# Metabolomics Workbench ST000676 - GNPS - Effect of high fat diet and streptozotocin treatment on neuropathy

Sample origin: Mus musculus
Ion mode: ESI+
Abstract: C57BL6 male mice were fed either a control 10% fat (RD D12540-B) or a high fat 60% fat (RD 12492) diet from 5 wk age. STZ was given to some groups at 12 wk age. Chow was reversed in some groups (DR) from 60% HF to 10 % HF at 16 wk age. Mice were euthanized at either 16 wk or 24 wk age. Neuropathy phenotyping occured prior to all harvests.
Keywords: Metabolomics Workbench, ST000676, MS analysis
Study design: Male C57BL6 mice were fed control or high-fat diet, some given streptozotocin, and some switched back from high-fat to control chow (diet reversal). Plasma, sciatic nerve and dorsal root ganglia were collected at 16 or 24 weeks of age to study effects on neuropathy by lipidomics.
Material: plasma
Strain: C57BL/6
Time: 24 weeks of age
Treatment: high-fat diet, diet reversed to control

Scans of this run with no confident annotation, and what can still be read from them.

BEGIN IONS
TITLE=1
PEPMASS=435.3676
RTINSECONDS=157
89.0592 12
133.0858 16
151.0887 10
165.0244 12
177.1064 7
183.0418 5
195.1241 4
229.0015 18
239.1490 84 C10H23O6+ (C14H28 lost)
246.1610 4
353.2744 7
374.9414 6
375.2441 14
379.1084 4
391.2476 6
409.2646 6
418.2209 31
435.3672 100 C24H51O6+ precursor
END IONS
Best ion formula, uncertain: C24H51O6+.
Chance of each structure for C24H50O6 [M+H]+: CCCCCCCCCCCCCCOCCOCCOCCOCCOCCO 0.40 | none of these 0.60

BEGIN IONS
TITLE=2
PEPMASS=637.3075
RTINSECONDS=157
337.0250 7
393.0876 8 C15H23O8P2+
469.1193 5 C21H27O8P2+ (C12H24 lost)
525.1824 22 C25H35O8P2+ (C8H16 lost)
581.2448 63 C29H43O8P2+ (C4H8 lost)
637.3074 100 C33H51O8P2+ precursor
END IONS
Best ion formula, uncertain: C33H51O8P2+. Another ion of the same compound would help confirm this.

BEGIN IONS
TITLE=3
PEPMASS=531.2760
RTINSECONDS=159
119.0854 70 C9H11+
133.0646 15 C9H9O+
235.1477 6 C18H19+
243.1011 3 C15H15O3+
263.1288 14 C15H19O4+
307.1181 9 C16H19O6+
397.2037 19
411.1817 15 C24H27O6+ (C9H12 lost)
531.2764 100 C33H39O6+ precursor
END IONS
Best ion formula, uncertain: C33H39O6+. Another ion of the same compound would help confirm this.

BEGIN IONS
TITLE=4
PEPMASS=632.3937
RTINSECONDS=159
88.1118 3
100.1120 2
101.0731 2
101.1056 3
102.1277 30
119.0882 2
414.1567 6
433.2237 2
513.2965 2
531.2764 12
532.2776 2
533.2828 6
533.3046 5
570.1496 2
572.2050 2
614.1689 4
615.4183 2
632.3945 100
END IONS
Fragments with one fitting formula: 102.1277 C6H16N+, 100.1120 C6H14N+, 88.1118 C5H14N+. Formula: undetermined. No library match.

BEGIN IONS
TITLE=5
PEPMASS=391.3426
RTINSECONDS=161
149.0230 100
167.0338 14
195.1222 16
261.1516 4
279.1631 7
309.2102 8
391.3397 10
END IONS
Best ion formula, uncertain: C22H47O5+. Another ion of the same compound would help confirm this.

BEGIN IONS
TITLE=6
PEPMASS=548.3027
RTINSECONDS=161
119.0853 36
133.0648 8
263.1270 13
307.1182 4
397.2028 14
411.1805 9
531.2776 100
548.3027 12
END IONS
Ion C33H42NO6+, likely [M+NH4]+ of C33H38O6; structure open.

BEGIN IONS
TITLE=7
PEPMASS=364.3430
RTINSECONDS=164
89.0599 24
133.0846 9
151.0959 100 C6H15O4+
347.3163 41 C20H43O4+ (NH3 lost)
364.3428 46 C20H46NO4+ precursor
END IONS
Likely 2-[2-(2-tetradecoxyethoxy)ethoxy]ethanol, CCCCCCCCCCCCCCOCCOCCOCCO or a close isomer (C20H42O4, [M+NH4]+). Class: Organooxygen compounds.
Chance of each structure for C20H42O4 [M+NH4]+: 2-[2-(2-tetradecoxyethoxy)ethoxy]ethanol, CCCCCCCCCCCCCCOCCOCCOCCO 0.72 | none of these 0.28

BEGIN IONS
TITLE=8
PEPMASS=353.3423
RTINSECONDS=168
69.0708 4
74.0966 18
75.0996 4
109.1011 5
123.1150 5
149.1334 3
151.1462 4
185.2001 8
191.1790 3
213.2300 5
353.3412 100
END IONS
Fragments with one fitting formula: 149.1334 C11H17+, 109.1011 C8H13+, 74.0966 C4H12N+, 69.0708 C5H9+. Formula: undetermined. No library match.

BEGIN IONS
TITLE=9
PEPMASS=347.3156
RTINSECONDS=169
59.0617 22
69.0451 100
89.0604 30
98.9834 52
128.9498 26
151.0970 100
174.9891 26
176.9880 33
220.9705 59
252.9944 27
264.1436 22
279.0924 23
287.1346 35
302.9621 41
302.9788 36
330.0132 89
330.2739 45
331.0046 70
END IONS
Best ion formula, uncertain: C20H43O4+. A better scan would help confirm this.

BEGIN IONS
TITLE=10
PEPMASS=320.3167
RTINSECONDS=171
89.0593 36
107.0688 100 C4H11O3+
303.2896 89 C18H39O3+ (NH3 lost)
320.3184 45 C18H42NO3+ precursor
END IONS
Tentatively 2-(2-tetradecoxyethoxy)ethanol, CCCCCCCCCCCCCCOCCOCCO or a related isomer (C18H38O3, [M+NH4]+).
Chance of each structure for C18H38O3 [M+NH4]+: 2-(2-tetradecoxyethoxy)ethanol, CCCCCCCCCCCCCCOCCOCCO 0.62 | none of these 0.38

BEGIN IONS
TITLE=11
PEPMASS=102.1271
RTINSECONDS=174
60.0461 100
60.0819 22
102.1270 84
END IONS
Best ion formula, uncertain: C6H16N+.

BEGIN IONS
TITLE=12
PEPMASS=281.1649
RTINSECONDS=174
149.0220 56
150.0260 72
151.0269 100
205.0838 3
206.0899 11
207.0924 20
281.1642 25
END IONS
Best ion formula, uncertain: C16H23O4+. What was isolated is the M+2 isotope of that ion.

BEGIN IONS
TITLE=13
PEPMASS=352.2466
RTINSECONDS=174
74.0970 100 C4H12N+
149.0168 3
279.1013 4
317.1713 5
335.2858 4
352.2448 94 C20H34NO4+ precursor
END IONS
Best ion formula, uncertain: C20H34NO4+. A better scan would help confirm this.

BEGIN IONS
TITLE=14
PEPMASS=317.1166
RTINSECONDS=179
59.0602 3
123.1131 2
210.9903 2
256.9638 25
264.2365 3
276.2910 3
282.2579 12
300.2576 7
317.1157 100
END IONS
Best ion formula, uncertain: C16H22KO4+. Another ion of the same compound would help confirm this.

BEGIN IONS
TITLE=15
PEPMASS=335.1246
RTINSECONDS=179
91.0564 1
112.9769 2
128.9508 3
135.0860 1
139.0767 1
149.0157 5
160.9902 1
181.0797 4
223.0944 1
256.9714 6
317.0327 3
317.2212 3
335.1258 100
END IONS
Composition C19H20NaO4+; not identified further. Another ion of the same compound would help confirm this.

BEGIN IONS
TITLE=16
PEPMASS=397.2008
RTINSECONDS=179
69.0347 2
88.1103 2
95.0508 1
97.0642 2 C6H9O+
101.0187 2
111.0537 2
119.0256 5
119.0851 34 C9H11+
133.0652 17 C9H9O+
135.0843 9
149.0223 7 C8H5O3+
207.1023 3 C12H15O3+ (C12H14O2 lost)
263.1276 31 C15H19O4+ (C9H10O lost)
284.2971 2
296.1772 4 C20H24O2+•
301.1421 1
378.9622 4
397.1967 100 C24H29O5+ precursor
END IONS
Composition C24H29O5+; not identified further.
Chance of each structure for C24H30O6 [M+H-H2O]+: Dimethyldibenzylidene sorbitol, Cc1ccc(C2OC3COC(c4ccc(C)c(C)c4)OC3C(C(O)CO)O2)cc1C 0.21 | Cc1ccc(C)c(C2OC3COC(c4cc(C)ccc4C)OC3C(C(O)CO)O2)c1 0.04 | none of these 0.75

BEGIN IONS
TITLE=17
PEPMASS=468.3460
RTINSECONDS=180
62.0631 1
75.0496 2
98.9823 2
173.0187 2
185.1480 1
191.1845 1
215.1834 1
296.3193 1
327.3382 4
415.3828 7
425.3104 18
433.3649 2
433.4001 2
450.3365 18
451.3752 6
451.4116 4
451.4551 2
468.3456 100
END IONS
Composition C23H51NO6P+; not identified further. A better scan would help confirm this.

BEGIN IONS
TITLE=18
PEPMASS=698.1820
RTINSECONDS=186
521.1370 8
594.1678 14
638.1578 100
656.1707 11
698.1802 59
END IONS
Losses from the precursor: C2H2O to 656.1707, C2H4O2 to 638.1578. Formula: undetermined. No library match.

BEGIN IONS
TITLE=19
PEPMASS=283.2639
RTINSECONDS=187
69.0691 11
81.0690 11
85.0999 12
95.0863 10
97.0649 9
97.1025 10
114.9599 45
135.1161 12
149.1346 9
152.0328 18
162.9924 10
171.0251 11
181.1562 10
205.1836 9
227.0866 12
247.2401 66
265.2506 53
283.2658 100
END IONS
Losses from the precursor: H2O to 265.2506, 2 H2O to 247.2401. Fragments with one fitting formula: 95.0863 C7H11+, 85.0999 C6H13+, 69.0691 C5H9+. Formula: undetermined. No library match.

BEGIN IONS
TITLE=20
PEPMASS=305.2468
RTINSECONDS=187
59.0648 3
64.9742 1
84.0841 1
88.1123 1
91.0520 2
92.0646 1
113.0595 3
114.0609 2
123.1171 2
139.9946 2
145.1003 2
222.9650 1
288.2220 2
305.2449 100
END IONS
Best ion formula, uncertain: C20H33O2+. A better scan would help confirm this.

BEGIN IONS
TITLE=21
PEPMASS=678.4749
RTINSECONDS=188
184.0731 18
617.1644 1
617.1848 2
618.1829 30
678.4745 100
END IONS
Best ion formula, uncertain: C35H69NO9P+.

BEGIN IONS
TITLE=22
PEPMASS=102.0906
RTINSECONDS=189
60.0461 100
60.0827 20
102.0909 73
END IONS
Best ion formula, uncertain: C5H12NO+.

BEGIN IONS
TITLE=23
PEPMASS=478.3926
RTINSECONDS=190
88.1118 100 C5H14N+
167.9926 10
419.3059 8
443.3448 9
461.2870 10
461.3606 5 C29H49O4+ (NH3 lost)
END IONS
Composition C29H52NO4+; not identified further. A better scan would help confirm this.

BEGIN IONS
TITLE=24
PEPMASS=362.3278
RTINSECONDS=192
57.0717 4
71.0863 3
95.0850 4
109.1002 3
253.2522 29 C17H33O+ (C3H11NO3 lost)
271.2625 8 C17H35O2+ (C3H9NO2 lost)
327.2894 100 C20H39O3+ (H2O + NH3 lost)
345.3004 54 C20H41O4+ (NH3 lost)
362.3279 17 C20H44NO4+ precursor
END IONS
Likely the lipid MG 17:0 (C20H40O4, [M+NH4]+).

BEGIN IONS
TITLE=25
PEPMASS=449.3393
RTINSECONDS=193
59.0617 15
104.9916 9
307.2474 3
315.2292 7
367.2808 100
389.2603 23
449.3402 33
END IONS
Tentative formulas, best first: C26H45N2O4+ 0.32. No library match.
